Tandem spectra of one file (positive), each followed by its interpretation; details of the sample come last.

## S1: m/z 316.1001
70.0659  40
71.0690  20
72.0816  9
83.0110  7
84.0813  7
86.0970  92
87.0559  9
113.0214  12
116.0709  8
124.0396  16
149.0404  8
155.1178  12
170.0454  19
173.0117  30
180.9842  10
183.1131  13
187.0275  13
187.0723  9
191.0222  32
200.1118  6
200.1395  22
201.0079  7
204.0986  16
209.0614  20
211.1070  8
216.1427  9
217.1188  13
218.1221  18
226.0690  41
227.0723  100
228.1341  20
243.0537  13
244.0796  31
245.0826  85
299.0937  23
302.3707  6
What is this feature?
Composition C11H19NNaO8+; not identified further. This scan alone may not settle the call. RT 209 s.

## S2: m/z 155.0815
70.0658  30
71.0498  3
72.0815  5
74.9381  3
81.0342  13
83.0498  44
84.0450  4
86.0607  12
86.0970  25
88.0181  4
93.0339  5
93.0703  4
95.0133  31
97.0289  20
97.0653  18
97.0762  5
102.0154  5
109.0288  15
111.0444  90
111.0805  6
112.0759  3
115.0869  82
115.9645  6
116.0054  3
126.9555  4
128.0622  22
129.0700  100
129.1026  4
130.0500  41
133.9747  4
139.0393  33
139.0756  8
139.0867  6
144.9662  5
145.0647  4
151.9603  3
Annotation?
Ion formula probably C7H11N2O2+. RT 211 s.
Peak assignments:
- 111.0444 C6H7O2+ loss of CH4N2
- 109.0288 C6H5O2+ loss of CH6N2
- 97.0762 C5H9N2+ loss of C2H2O2
- 97.0653 C6H9O+ loss of CH2N2O
- 97.0289 C5H5O2+ loss of C2H6N2
- 95.0133 C5H3O2+ loss of C2H8N2
- 93.0339 C6H5O+ loss of CH6N2O
- 86.0607 C4H8NO+ loss of C3H3NO
- 83.0498 C5H7O+ loss of C2H4N2O
- 81.0342 C5H5O+ loss of C2H6N2O
- 72.0815 C4H10N+ loss of C3HNO2
- 70.0658 C4H8N+ loss of C3H3NO2

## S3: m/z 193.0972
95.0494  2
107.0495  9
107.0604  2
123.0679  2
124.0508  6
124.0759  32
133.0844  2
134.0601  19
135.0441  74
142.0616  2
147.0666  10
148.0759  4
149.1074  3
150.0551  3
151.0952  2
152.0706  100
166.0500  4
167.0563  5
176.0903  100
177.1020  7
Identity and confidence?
Composition C10H13N2O2+; not identified further. This scan alone may not settle the call. RT 220 s.
Peak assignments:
- 152.0706 C8H10NO2+ loss of C2H3N
- 135.0441 C8H7O2+ loss of C2H6N2
- 134.0601 C8H8NO+ loss of C2H5NO
- 124.0759 C7H10NO+ loss of C3H3NO
- 107.0495 C7H7O+ loss of C3H6N2O

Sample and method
Organism: Streptomyces sp. 11-1-2
MS platform: Q Exactive
Preparation in this study: Agar plate cultures extracted with ethyl acetate, dried, redissolved in methanol; Vanquish UHPLC, C18 column, water/acetonitrile with formic acid gradient, Q Exactive Orbitrap, mixed polarity mode.
Genotype: wild type
Material: agar culture ethyl acetate extract
Medium: modified maltose-yeast extract-malt extract agar
Time: 14 days
Strain: 11-1-2
Title: Metabolomics of plant pathogen Streptomyces sp. 11-1-2
Keywords: Streptomyces, Phytotoxin, Plant pathogen, metabolomics
